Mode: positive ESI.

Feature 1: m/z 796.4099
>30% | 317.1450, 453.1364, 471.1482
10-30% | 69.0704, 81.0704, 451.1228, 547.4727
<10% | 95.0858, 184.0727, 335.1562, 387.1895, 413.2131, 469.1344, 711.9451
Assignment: By mass alone: 95.0858 C7H11+, 81.0704 C6H9+, 69.0704 C5H9+. Formula: undetermined. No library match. It comes off at 59.9 min.

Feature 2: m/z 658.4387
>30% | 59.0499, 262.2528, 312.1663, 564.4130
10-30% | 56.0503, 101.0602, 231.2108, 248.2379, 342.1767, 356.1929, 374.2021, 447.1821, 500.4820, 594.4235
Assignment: Losses from the precursor: CH2O2 + H2O to 594.4235. By mass alone: 101.0602 C5H9O2+. Formula: undetermined. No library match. It comes off at 60.2 min.

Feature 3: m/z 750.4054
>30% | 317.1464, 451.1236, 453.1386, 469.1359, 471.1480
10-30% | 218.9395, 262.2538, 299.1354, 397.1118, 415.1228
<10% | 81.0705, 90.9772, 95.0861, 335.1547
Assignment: By mass alone: 95.0861 C7H11+, 81.0705 C6H9+. Formula: undetermined. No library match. It comes off at 60.7 min.

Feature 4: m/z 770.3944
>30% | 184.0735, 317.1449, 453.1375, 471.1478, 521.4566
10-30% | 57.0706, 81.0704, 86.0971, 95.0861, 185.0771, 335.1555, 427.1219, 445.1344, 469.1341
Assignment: By mass alone: 95.0861 C7H11+, 86.0971 C5H12N+, 81.0704 C6H9+. Formula: undetermined. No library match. It comes off at 60.8 min.

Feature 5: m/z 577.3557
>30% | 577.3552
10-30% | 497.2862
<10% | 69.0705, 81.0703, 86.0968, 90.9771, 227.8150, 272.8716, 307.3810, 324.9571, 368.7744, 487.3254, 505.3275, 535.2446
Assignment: By mass alone: 86.0968 C5H12N+, 81.0703 C6H9+, 69.0705 C5H9+. Formula: undetermined. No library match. It comes off at 60.9 min.

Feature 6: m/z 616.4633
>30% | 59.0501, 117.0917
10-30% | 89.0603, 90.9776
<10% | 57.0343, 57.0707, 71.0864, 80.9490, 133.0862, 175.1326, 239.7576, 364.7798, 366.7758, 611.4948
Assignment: [M+NH4]+ of C30H62O11; best candidate, uncertain: PPG (10), CC(O)COC(C)COC(C)COC(C)COC(C)COC(C)COC(C)COC(C)COC(C)COC(C)CO. A better scan would help confirm this. (p = 0.56). It comes off at 61.3 min.
Ranked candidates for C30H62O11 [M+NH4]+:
- PPG (10), CC(O)COC(C)COC(C)COC(C)COC(C)COC(C)COC(C)COC(C)COC(C)COC(C)CO, p=0.56
- not listed, p=0.44
Peak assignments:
- 57.0343 C3H5O+
- 59.0501 C3H7O+
- 71.0864 C5H11+
- 89.0603 C4H9O2+
- 117.0917 C6H13O2+
- 175.1326 C9H19O3+

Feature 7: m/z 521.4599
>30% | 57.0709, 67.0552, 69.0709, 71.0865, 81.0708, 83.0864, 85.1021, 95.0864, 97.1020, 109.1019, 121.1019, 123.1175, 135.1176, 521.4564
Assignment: By mass alone: 135.1176 C10H15+, 123.1175 C9H15+, 121.1019 C9H13+, 109.1019 C8H13+, 97.1020 C7H13+. Formula: undetermined. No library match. It comes off at 61.3 min.

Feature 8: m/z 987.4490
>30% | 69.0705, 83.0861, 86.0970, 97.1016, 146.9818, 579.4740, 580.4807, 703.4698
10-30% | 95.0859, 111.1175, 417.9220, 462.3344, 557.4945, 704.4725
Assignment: By mass alone: 111.1175 C8H15+, 97.1016 C7H13+, 95.0859 C7H11+, 86.0970 C5H12N+, 83.0861 C6H11+, 69.0705 C5H9+. Formula: undetermined. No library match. It comes off at 62.3 min.

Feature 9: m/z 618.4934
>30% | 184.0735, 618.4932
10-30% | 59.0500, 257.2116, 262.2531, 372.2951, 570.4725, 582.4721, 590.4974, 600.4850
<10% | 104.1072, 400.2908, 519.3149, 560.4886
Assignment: Losses from the precursor: H2O to 600.4850. By mass alone: 104.1072 C5H14NO+. Commonly read as 104.1072 (choline), though other structures fit. Formula: undetermined. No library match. It comes off at 62.5 min.

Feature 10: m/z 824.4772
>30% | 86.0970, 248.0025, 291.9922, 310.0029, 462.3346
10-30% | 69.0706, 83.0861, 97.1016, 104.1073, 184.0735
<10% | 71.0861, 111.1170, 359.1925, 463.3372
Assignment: By mass alone: 111.1170 C8H15+, 104.1073 C5H14NO+, 97.1016 C7H13+, 86.0970 C5H12N+, 83.0861 C6H11+, 71.0861 C5H11+, 69.0706 C5H9+. Commonly read as 104.1073 (choline), though other structures fit. Formula: undetermined. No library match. It comes off at 62.7 min.

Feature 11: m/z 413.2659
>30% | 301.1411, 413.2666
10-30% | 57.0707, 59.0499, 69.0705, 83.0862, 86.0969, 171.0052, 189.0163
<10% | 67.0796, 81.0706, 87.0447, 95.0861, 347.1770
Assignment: By mass alone: 95.0861 C7H11+, 87.0447 C4H7O2+, 86.0969 C5H12N+, 83.0862 C6H11+, 81.0706 C6H9+, 69.0705 C5H9+. Formula: undetermined. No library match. It comes off at 63.2 min.

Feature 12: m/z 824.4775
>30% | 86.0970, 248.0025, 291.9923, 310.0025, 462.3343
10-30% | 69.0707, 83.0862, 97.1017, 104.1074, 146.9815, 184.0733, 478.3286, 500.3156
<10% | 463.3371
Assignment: By mass alone: 104.1074 C5H14NO+, 97.1017 C7H13+, 86.0970 C5H12N+, 83.0862 C6H11+. Commonly read as 104.1074 (choline), though other structures fit. Formula: undetermined. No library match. It comes off at 63.8 min.

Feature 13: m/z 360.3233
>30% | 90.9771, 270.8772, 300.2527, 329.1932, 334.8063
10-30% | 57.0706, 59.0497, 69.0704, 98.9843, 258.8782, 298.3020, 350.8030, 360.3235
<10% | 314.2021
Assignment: Ion formula probably C22H43NNaO+. This ion alone may not settle the call. It comes off at 63.9 min.

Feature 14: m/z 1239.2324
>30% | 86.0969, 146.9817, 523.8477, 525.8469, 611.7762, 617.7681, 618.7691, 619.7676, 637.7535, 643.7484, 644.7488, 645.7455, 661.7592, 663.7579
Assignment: By mass alone: 86.0969 C5H12N+. Formula: undetermined. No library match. It comes off at 64.4 min.

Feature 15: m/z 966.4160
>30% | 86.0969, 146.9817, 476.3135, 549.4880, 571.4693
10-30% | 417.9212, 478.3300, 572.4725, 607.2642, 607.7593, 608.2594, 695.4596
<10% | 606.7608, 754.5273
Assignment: By mass alone: 86.0969 C5H12N+. Formula: undetermined. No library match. It comes off at 64.7 min.

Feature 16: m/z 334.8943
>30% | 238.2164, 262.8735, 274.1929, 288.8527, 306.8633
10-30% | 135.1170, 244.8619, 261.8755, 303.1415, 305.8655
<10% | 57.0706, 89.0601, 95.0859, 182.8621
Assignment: Losses from the precursor: C2H4 to 306.8633, C2H6O to 288.8527. By mass alone: 95.0859 C7H11+, 89.0601 C4H9O2+. Formula: undetermined. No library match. It comes off at 65.0 min.

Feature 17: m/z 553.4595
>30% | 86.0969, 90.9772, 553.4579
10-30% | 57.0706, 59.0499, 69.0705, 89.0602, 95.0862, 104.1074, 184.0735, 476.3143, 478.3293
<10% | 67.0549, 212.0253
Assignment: By mass alone: 104.1074 C5H14NO+, 95.0862 C7H11+, 89.0602 C4H9O2+, 86.0969 C5H12N+, 69.0705 C5H9+, 67.0549 C5H7+. Commonly read as 104.1074 (choline), 89.0602 (polyethylene glycol unit), though other structures fit. Formula: undetermined. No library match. It comes off at 65.1 min.

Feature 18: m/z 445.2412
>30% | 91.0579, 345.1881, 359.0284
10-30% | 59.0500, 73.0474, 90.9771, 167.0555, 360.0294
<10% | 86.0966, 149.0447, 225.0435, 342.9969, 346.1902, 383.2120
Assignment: By mass alone: 149.0447 C5H9O5+, 86.0966 C5H12N+. Formula: undetermined. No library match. It comes off at 65.6 min.

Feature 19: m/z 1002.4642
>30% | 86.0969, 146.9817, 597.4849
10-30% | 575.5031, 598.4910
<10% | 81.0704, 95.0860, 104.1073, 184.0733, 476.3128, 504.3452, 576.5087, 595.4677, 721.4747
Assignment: By mass alone: 104.1073 C5H14NO+, 86.0969 C5H12N+. Formula: undetermined. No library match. It comes off at 65.8 min.

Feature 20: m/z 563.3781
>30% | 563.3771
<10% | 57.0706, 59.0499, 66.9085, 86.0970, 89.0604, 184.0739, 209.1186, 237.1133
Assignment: By mass alone: 89.0604 C4H9O2+, 86.0970 C5H12N+, 57.0706 C4H9+. Commonly read as 89.0604 (polyethylene glycol unit), though other structures fit. Formula: undetermined. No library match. It comes off at 65.8 min.

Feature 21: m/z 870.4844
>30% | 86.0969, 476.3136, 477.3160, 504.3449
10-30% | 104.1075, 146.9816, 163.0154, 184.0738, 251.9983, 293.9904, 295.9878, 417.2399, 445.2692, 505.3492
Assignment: By mass alone: 104.1075 C5H14NO+, 86.0969 C5H12N+. Formula: undetermined. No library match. It comes off at 66.0 min.

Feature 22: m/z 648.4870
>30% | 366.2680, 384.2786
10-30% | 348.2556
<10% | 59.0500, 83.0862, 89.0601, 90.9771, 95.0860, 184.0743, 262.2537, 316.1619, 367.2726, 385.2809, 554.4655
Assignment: Ion formula probably C35H69NO7P+. The selected precursor is its M+2 isotope peak. It comes off at 66.2 min.

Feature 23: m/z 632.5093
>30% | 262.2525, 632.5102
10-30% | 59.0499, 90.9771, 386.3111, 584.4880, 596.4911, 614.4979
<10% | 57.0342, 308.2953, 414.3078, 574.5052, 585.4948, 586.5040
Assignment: Ion formula probably C35H70NO8+. It comes off at 66.2 min.

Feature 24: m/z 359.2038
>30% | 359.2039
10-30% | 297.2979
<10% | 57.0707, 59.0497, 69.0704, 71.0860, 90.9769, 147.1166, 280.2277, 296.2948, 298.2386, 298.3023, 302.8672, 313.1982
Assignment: Losses from the precursor: CH2O2 to 313.1982. By mass alone: 71.0860 C5H11+, 69.0704 C5H9+, 59.0497 C3H7O+. Formula: undetermined. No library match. It comes off at 66.5 min.

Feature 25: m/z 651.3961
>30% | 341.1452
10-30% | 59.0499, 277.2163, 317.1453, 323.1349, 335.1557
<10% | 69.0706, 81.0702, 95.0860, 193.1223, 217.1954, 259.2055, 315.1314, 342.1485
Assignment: By mass alone: 95.0860 C7H11+, 81.0702 C6H9+. Formula: undetermined. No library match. It comes off at 66.6 min.

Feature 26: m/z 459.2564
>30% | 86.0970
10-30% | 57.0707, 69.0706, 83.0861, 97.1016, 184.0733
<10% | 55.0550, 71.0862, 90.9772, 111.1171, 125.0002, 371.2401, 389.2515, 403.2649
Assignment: By mass alone: 111.1171 C8H15+, 97.1016 C7H13+, 86.0970 C5H12N+, 83.0861 C6H11+, 71.0862 C5H11+, 69.0706 C5H9+. Formula: undetermined. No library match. It comes off at 67.6 min.

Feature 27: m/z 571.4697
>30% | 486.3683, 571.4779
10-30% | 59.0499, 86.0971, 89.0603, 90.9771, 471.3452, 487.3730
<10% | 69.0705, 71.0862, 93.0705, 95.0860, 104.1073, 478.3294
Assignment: By mass alone: 104.1073 C5H14NO+, 95.0860 C7H11+, 89.0603 C4H9O2+, 86.0971 C5H12N+, 71.0862 C5H11+, 69.0705 C5H9+. Formula: undetermined. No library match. It comes off at 68.0 min.

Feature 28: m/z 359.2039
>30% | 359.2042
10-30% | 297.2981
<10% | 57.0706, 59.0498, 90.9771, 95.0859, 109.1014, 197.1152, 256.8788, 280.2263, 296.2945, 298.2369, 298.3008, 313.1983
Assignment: Losses from the precursor: CH2O2 to 313.1983. By mass alone: 109.1014 C8H13+, 59.0498 C3H7O+, 57.0706 C4H9+. Formula: undetermined. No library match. It comes off at 68.1 min.

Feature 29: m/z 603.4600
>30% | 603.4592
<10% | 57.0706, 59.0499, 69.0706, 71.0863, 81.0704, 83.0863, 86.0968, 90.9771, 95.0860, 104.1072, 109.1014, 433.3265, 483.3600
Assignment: By mass alone: 109.1014 C8H13+, 104.1072 C5H14NO+, 95.0860 C7H11+, 86.0968 C5H12N+, 83.0863 C6H11+, 81.0704 C6H9+, 71.0863 C5H11+, 69.0706 C5H9+, 57.0706 C4H9+. Formula: undetermined. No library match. It comes off at 68.2 min.

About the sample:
Source: Bathymodiolus puteoserpentis
Acquired on: Q Exactive
Preparation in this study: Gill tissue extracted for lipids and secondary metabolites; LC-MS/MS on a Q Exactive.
Sample: material: gill tissue
Data set: Bathymodiolus comp
Tags: metabolomics
